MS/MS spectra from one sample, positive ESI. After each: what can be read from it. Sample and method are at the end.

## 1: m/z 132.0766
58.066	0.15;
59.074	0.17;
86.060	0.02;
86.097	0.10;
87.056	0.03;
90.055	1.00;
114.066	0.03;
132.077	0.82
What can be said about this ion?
[M+H]+ of C4H9N3O2, probably Creatine, CN(CC(=O)O)C(=N)N. Class: Carboxylic acids and derivatives. Estimated probability 0.88. RT 94 s.
Possible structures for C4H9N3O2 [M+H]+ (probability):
- 0.88 Creatine, CN(CC(=O)O)C(=N)N
- 0.12 none of these
Peaks:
- 132.077 C4H10N3O2+ precursor
- 90.055 C3H8NO2+ (CH2N2 lost)
- 58.066 C3H8N+ (CH2N2O2 lost)

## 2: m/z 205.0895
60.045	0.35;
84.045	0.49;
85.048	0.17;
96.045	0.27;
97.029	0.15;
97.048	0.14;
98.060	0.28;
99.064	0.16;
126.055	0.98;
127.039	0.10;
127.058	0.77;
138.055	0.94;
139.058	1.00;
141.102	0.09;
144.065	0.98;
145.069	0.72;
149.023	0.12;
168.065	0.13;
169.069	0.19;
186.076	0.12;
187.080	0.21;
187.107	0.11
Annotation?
Losses from the precursor: H2O to 187.080, 2 H2O to 169.069, C2H4O2 to 145.069. By mass alone: 141.102 C7H13N2O+. RT 96 s.

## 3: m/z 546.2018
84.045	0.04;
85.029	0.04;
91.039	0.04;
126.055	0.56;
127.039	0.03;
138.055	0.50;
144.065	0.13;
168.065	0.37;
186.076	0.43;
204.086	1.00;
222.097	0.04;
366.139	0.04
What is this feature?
[M+H]+ of C20H35NO16; a weak lead is beta-Galp-(1->4)-Glcp-(1->3)-GalpNAc, CC(=O)NC1C(O)OC(CO)C(O)C1OC1OC(CO)C(OC2OC(CO)C(O)C(O)C2O)C(O)C1O or something close to it. Class: Organooxygen compounds. Estimated probability 0.52. RT 94 s.
Peaks:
- 204.086 C8H14NO5+
- 186.076 C8H12NO4+
- 168.065 C8H10NO3+
- 144.065 C6H10NO3+
- 138.055 C7H8NO2+
- 126.055 C6H8NO2+
- 85.029 C4H5O2+
- 84.045 C4H6NO+

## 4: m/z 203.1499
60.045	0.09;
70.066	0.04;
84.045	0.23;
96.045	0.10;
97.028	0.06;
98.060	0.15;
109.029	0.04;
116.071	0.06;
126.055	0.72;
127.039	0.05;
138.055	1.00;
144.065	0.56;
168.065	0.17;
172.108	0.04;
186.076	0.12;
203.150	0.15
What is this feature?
Tentative composition C8H19N4O2+. This spectrum alone may not be enough to confirm it. Much of the strong signal is not assigned to this ion. RT 98 s.

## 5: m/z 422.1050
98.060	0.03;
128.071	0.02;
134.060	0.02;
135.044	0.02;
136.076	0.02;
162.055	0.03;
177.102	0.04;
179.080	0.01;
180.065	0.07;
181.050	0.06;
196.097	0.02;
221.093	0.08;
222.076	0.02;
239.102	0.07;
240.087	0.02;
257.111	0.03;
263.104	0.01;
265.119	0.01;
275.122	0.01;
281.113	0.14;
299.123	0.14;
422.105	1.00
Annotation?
Composition C14H25KNO11+; not identified further. Class: Organooxygen compounds. This ion alone may not settle the call. Estimated probability 0.97. RT 95 s.
Peaks:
- 422.105 C14H25KNO11+ precursor
- 263.104 C13H20KO3+
- 240.087 C11H14NO5+
- 222.076 C11H12NO4+
- 221.093 C11H18KO2+
- 196.097 C10H14NO3+
- 181.050 C9H9O4+
- 180.065 C9H10NO3+
- 162.055 C9H8NO2+
- 136.076 C8H10NO+
- 135.044 C8H7O2+
- 134.060 C8H8NO+
- 128.071 C6H10NO2+
- 98.060 C5H8NO+

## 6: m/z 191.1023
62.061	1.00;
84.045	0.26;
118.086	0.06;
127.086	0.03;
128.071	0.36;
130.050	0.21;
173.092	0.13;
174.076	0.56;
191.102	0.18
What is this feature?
Tentatively n5-(2-hydroxyethyl)-l-glutamine, NC(CCC(=O)NCCO)C(=O)O (C7H14N2O4, [M+H]+). Class: Carboxylic acids and derivatives. Estimated probability 0.65. RT 94 s.
Possible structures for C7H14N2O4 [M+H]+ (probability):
- 0.65 n5-(2-hydroxyethyl)-l-glutamine, NC(CCC(=O)NCCO)C(=O)O
- 0.12 2-amino-5-(2-aminoethoxy)-5-oxopentanoic acid, NCCOC(=O)CCC(N)C(=O)O
- 0.23 none of these
Peaks:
- 191.102 C7H15N2O4+ precursor
- 174.076 C7H12NO4+ (NH3 lost)
- 173.092 C7H13N2O3+ (H2O lost)
- 130.050 C5H8NO3+ (C2H7NO lost)
- 128.071 C6H10NO2+ (CH5NO2 lost)
- 118.086 C5H12NO2+ (C2H3NO2 lost)
- 84.045 C4H6NO+
- 62.061 C2H8NO+

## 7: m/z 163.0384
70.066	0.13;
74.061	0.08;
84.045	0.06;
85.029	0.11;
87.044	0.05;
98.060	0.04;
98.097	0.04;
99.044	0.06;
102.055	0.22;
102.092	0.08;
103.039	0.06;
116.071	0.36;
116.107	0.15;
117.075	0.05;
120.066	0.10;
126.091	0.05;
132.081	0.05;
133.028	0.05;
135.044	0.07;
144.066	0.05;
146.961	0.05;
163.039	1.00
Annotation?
Losses from the precursor: CO to 135.044, CH2O to 133.028. By mass alone: 116.071 C5H10NO2+, 102.055 C4H8NO2+, 99.044 C5H7O2+, 98.060 C5H8NO+, 87.044 C4H7O2+, 85.029 C4H5O2+, 84.045 C4H6NO+. RT 103 s.

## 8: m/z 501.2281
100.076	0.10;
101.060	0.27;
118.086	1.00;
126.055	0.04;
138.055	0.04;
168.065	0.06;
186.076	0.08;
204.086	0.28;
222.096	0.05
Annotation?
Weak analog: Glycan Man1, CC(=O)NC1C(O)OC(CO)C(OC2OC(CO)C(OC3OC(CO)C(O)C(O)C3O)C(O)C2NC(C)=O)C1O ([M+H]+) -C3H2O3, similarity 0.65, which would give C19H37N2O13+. Formula candidates: C19H37N2O13+ 0.78. If C19H37N2O13+: fragment formulas: 222.096 C8H16NO6+, 204.086 C8H14NO5+, 186.076 C8H12NO4+, 168.065 C8H10NO3+, 126.055 C6H8NO2+, 118.086 C5H12NO2+, 101.060 C5H9O2+, 100.076 C5H10NO+. RT 100 s.

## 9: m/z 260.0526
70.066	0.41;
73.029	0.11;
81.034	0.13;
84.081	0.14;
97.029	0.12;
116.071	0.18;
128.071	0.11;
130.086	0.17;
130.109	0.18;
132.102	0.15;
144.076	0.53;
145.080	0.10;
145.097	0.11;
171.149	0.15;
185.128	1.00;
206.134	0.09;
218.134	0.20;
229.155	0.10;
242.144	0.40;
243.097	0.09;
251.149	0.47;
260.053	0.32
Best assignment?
Tentative composition C8H15KNO6+. This ion alone may not settle the call. Much of the strong signal is not assigned to this ion. RT 97 s.

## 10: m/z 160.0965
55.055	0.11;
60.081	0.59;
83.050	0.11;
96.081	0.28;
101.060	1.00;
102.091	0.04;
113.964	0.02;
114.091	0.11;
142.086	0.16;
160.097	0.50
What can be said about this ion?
Tentatively C2:0 N-Acyl 5-aminovaleric acid, CC(=O)NCCCCC(=O)O (C7H13NO3, [M+H]+). Class: Fatty Acyls. Estimated probability 0.54. RT 99 s.
Possible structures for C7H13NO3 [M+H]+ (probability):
- 0.54 C2:0 N-Acyl 5-aminovaleric acid, CC(=O)NCCCCC(=O)O
- 0.46 none of these
Peaks:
- 160.097 C7H14NO3+ precursor
- 142.086 C7H12NO2+ (H2O lost)
- 114.091 C6H12NO+ (CH2O2 lost)
- 101.060 C5H9O2+ (C2H5NO lost)
- 96.081 C6H10N+ (CH2O2 + H2O lost)
- 83.050 C5H7O+ (C2H7NO2 lost)
- 60.081 C3H10N+
- 55.055 C4H7+

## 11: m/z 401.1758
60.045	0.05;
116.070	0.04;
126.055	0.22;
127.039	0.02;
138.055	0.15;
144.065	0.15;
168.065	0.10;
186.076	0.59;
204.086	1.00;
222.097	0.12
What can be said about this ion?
[M+NH4]+ of C14H25NO11; probably Glycan Lacto-N-biose, CC(=O)NC1C(O)OC(CO)C(O)C1OC1OC(CO)C(O)C(O)C1O or a near isomer. Class: Organooxygen compounds. Estimated probability 0.88. RT 96 s.
Possible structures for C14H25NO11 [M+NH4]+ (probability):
- 0.48 Glycan Lacto-N-biose, CC(=O)NC1C(O)OC(CO)C(O)C1OC1OC(CO)C(O)C(O)C1O
- 0.07 Gal.beta.1-4GlcNAc, CC(=O)NC1C(O)OC(CO)C(OC2OC(CO)C(O)C(O)C2O)C1O
- 0.07 CC(=O)NC(C=O)C(OC1OC(CO)C(O)C(O)C1O)C(O)C(O)CO
- 0.05 CC(=O)NC1C(O)C(CO)OC(OC2(CO)OC(CO)C(O)C2O)C1O
- 0.05 beta-GalNAc-(1->4)-Gal, CC(=O)NC1C(OC2C(CO)OC(O)C(O)C2O)OC(CO)C(O)C1O
- 0.28 none of these
Peaks:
- 222.097 C8H16NO6+
- 204.086 C8H14NO5+
- 186.076 C8H12NO4+
- 168.065 C8H10NO3+
- 144.065 C6H10NO3+
- 138.055 C7H8NO2+
- 126.055 C6H8NO2+
- 116.070 C5H10NO2+
- 60.045 C2H6NO+

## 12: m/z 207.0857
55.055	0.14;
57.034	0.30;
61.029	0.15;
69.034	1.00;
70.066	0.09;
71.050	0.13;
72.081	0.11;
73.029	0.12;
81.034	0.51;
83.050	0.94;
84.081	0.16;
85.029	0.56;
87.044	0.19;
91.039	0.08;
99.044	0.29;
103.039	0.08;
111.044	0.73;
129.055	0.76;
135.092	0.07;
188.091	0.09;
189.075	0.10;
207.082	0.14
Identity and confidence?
Losses from the precursor: H2O to 189.075, C6H10O4 to 61.029. By mass alone: 135.092 C8H11N2+, 129.055 C6H9O3+, 103.039 C4H7O3+, 99.044 C5H7O2+, 91.039 C3H7O3+, 87.044 C4H7O2+, 85.029 C4H5O2+, 84.081 C5H10N+, 83.050 C5H7O+, 81.034 C5H5O+. RT 102 s.

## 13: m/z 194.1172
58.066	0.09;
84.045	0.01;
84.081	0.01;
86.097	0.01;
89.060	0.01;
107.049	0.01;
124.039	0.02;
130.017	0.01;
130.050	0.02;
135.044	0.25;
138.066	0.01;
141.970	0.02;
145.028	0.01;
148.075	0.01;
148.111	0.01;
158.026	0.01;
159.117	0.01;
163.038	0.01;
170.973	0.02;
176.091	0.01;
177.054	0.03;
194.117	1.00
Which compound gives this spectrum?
[M]+ of C11H16NO2; a weak lead is (4-carboxyphenyl)methyl-trimethylazanium, C[N+](C)(C)Cc1ccc(C(=O)O)cc1 or something close to it. Estimated probability 0.51. RT 103 s.
Possible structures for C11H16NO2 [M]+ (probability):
- 0.33 (4-carboxyphenyl)methyl-trimethylazanium, C[N+](C)(C)Cc1ccc(C(=O)O)cc1
- 0.06 (3-carboxyphenyl)methyl-trimethylazanium, C[N+](C)(C)Cc1cccc(C(=O)O)c1
- 0.61 none of these
Peaks:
- 194.117 C11H16NO2+ precursor
- 148.075 C9H10NO+ (C2H6O lost)
- 135.044 C8H7O2+ (C3H9N lost)
- 124.039 C6H6NO2+ (C5H10 lost)
- 84.081 C5H10N+
- 84.045 C4H6NO+
- 58.066 C3H8N+

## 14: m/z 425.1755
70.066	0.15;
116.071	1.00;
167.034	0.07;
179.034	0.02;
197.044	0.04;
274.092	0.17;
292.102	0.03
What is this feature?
Tentative composition C16H29N2O11+. Estimated probability 0.73. RT 96 s.
Peaks:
- 274.092 C11H16NO7+
- 167.034 C8H7O4+
- 116.071 C5H10NO2+
- 70.066 C4H8N+

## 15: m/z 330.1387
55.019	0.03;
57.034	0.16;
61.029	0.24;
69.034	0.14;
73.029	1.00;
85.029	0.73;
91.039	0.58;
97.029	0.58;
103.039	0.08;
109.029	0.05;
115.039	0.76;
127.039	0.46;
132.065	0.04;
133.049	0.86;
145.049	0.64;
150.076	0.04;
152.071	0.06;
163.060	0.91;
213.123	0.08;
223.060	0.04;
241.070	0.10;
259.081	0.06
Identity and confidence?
[M+NH4]+ of C11H20O10; a weak lead is Glcp-(1<->1)-Xylp, OCC1OC(OC2OCC(O)C(O)C2O)C(O)C(O)C1O or something close to it. Class: Organooxygen compounds. Estimated probability 0.51. RT 94 s.
Possible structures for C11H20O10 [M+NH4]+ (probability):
- 0.14 Vicianose, OC1COC(OCC2OC(O)C(O)C(O)C2O)C(O)C1O
- 0.07 Glcp-(1<->1)-Xylp, OCC1OC(OC2OCC(O)C(O)C2O)C(O)C(O)C1O
- 0.07 Galactose-beta-1,4-xylose, OCC1OC(OC2COC(O)C(O)C2O)C(O)C(O)C1O
- 0.04 sambubiose, OCC1OC(O)C(OC2OCC(O)C(O)C2O)C(O)C1O
- 0.04 beta-Gal-(1->3)-Ara, OCC1OC(OC2C(O)COC(O)C2O)C(O)C(O)C1O
- 0.64 none of these
Peaks:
- 259.081 C11H15O7+ (H9NO3 lost)
- 241.070 C11H13O6+ (H11NO4 lost)
- 163.060 C6H11O5+
- 152.071 C8H10NO2+
- 145.049 C6H9O4+
- 133.049 C5H9O4+
- 127.039 C6H7O3+
- 115.039 C5H7O3+
- 109.029 C6H5O2+
- 103.039 C4H7O3+
- 97.029 C5H5O2+
- 91.039 C3H7O3+
- 85.029 C4H5O2+
- 73.029 C3H5O2+
- 69.034 C4H5O+
- 61.029 C2H5O2+
- 57.034 C3H5O+

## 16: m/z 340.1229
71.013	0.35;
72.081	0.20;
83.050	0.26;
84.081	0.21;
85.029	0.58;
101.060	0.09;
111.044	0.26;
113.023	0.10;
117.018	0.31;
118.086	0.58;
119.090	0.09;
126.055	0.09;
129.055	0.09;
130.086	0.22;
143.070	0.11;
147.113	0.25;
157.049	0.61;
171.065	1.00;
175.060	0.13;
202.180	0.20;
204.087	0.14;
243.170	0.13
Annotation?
Tentative composition C12H22NO10+. Estimated probability 0.78. RT 102 s.
Peaks:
- 204.087 C8H14NO5+
- 175.060 C7H11O5+
- 171.065 C8H11O4+
- 157.049 C7H9O4+
- 143.070 C7H11O3+
- 129.055 C6H9O3+
- 117.018 C4H5O4+
- 113.023 C5H5O3+
- 111.044 C6H7O2+
- 101.060 C5H9O2+
- 85.029 C4H5O2+
- 83.050 C5H7O+
- 71.013 C3H3O2+

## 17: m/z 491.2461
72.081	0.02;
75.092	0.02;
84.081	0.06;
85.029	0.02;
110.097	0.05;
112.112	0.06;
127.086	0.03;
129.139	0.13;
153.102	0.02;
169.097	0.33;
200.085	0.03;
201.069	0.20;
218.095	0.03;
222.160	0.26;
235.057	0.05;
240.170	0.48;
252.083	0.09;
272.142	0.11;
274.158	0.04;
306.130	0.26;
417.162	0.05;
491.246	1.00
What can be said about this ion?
By mass alone: 169.097 C8H13N2O2+, 129.139 C7H17N2+, 127.086 C6H11N2O+, 112.112 C7H14N+, 110.097 C7H12N+, 84.081 C5H10N+. RT 102 s.

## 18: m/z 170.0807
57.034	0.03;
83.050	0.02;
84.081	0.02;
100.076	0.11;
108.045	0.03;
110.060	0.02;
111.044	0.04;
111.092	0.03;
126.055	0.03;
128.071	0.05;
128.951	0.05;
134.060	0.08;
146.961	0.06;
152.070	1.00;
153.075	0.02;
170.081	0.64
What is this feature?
[M+H]+ of C8H11NO3, probably pyridoxine, Cc1ncc(CO)c(CO)c1O. Estimated probability 0.77. RT 101 s.
Possible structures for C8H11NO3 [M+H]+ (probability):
- 0.77 pyridoxine, Cc1ncc(CO)c(CO)c1O
- 0.23 none of these
Peaks:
- 170.081 C8H12NO3+ precursor
- 152.070 C8H10NO2+ (H2O lost)
- 134.060 C8H8NO+ (2 H2O lost)
- 128.071 C6H10NO2+ (C2H2O lost)
- 100.076 C5H10NO+ (C3H2O2 lost)

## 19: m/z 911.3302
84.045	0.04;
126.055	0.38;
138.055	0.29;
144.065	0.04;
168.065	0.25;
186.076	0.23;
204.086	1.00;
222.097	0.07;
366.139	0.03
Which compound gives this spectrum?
Ion C34H59N2O26+, likely [M+H]+ of C34H58N2O26; structure open. Class: Organooxygen compounds. Estimated probability 0.93. RT 97 s.
Possible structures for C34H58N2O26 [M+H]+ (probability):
- 0.06 CC(=O)NC1C(O)OC(CO)C(OC2OC(CO)C(OC3OC(COC4OC(CO)C(OC5OC(CO)C(O)C(O)C5O)C(O)C4O)C(O)C(O)C3O)C(O)C2NC(C)=O)C1O
- 0.06 CC(=O)NC1C(O)OC(CO)C(OC2OC(COC3OC(CO)C(OC4OC(CO)C(O)C(OC5OC(CO)C(O)C(O)C5O)C4O)C(O)C3NC(C)=O)C(O)C(O)C2O)C1O
- 0.04 Glycan Man3a, CC(=O)NC1C(O)OC(CO)C(OC2OC(CO)C(OC3OC(COC4OC(CO)C(O)C(O)C4O)C(O)C(OC4OC(CO)C(O)C(O)C4O)C3O)C(O)C2NC(C)=O)C1O
- 0.04 CC(=O)NC1C(O)OC(CO)C(OC2OC(COC3OC(CO)C(OC4OC(CO)C(O)C(O)C4O)C(O)C3NC(C)=O)C(O)C(OC3OC(CO)C(O)C(O)C3O)C2O)C1O (in silico)
- 0.03 CC(=O)NC1C(O)OC(CO)C(OC2OC(CO)C(O)C(OC3OC(CO)C(OC4OC(CO)C(O)C(OC5OC(CO)C(O)C(O)C5O)C4O)C(O)C3NC(C)=O)C2O)C1O
- 0.77 none of these
Peaks:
- 222.097 C8H16NO6+
- 204.086 C8H14NO5+
- 186.076 C8H12NO4+
- 168.065 C8H10NO3+
- 144.065 C6H10NO3+
- 138.055 C7H8NO2+
- 126.055 C6H8NO2+
- 84.045 C4H6NO+

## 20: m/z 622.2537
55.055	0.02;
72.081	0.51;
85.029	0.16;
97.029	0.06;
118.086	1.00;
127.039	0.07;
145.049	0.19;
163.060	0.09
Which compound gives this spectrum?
By mass alone: 163.060 C6H11O5+, 145.049 C6H9O4+, 127.039 C6H7O3+, 118.086 C5H12NO2+, 97.029 C5H5O2+, 85.029 C4H5O2+. RT 102 s.

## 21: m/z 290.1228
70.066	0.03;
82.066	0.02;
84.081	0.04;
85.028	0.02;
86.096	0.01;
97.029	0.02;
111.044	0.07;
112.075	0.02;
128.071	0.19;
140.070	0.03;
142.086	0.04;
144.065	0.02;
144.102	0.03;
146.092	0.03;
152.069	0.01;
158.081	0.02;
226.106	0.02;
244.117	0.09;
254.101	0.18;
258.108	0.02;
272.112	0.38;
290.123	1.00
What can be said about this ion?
Composition C12H20NO7+; not identified further. Estimated probability 0.99. RT 100 s.
Peaks:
- 290.123 C12H20NO7+ precursor
- 254.101 C12H16NO5+ (2 H2O lost)
- 244.117 C11H18NO5+ (CH2O2 lost)
- 158.081 C7H12NO3+
- 144.102 C7H14NO2+
- 144.065 C6H10NO3+
- 142.086 C7H12NO2+
- 140.070 C7H10NO2+
- 128.071 C6H10NO2+
- 112.075 C6H10NO+
- 111.044 C6H7O2+
- 97.029 C5H5O2+
- 85.028 C4H5O2+
- 84.081 C5H10N+
- 82.066 C5H8N+
- 70.066 C4H8N+

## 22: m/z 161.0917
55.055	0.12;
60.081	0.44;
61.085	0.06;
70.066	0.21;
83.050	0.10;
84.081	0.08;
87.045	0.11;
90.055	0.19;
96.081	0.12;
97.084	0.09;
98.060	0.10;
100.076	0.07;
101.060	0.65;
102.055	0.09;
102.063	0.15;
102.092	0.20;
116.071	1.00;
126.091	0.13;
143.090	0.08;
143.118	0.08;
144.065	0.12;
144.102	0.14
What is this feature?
Ion C6H13N2O3+, likely [M+H]+ of C6H12N2O3; structure open. Estimated probability 0.85. RT 98 s.
Possible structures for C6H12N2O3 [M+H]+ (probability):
- 0.15 alanyl-L-alanine, CC(N)C(=O)NC(C)C(=O)O
- 0.04 beta-Ala-Ala, CC(NC(=O)CCN)C(=O)O
- 0.81 none of these
Peaks:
- 144.065 C6H10NO3+ (NH3 lost)
- 116.071 C5H10NO2+ (CH3NO lost)
- 102.092 C5H12NO+ (CHNO2 lost)
- 102.055 C4H8NO2+ (C2H5NO lost)
- 101.060 C5H9O2+ (CH4N2O lost)
- 100.076 C5H10NO+ (CH3NO2 lost)
- 98.060 C5H8NO+ (CH5NO2 lost)
- 90.055 C3H8NO2+ (C3H5NO lost)
- 87.045 C4H7O2+ (C2H6N2O lost)
- 84.081 C5H10N+ (CH3NO3 lost)
- 83.050 C5H7O+ (CH6N2O2 lost)
- 70.066 C4H8N+ (C2H5NO3 lost)
- 60.081 C3H10N+
- 55.055 C4H7+

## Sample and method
Organism or sample type: Mus musculus
Treatment: high-fat diet
Title: The effect of Hyperoside in High-fat Fed mus on Metabolism
Keywords: hyperin, intestinal flora, transcriptomics, metabolomics
